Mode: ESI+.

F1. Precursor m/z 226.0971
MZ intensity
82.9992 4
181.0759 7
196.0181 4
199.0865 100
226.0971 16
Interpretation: Ion C13H12N3O+, likely [M+H]+ of C13H11N3O; structure open. RT 2.4 min.
Possible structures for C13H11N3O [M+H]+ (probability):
  0.12 8-amino-7-methylphenazin-2-ol, Cc1cc2nc3ccc(O)cc3nc2cc1N
  0.88 not listed
Peak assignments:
  181.0759 C12H9N2+ (loss of CH3NO)
  199.0865 C12H11N2O+ (loss of HCN)
  226.0971 C13H12N3O+ precursor

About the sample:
Organism or sample type: Bacillus subtilis
MS platform: Q Exactive HF
Preparation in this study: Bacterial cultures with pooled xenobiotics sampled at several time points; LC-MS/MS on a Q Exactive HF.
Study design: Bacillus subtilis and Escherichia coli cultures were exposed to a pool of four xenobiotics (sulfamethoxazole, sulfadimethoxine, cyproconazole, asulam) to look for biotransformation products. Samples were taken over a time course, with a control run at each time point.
Method: Q Exactive HF
Time: time point 5
Study: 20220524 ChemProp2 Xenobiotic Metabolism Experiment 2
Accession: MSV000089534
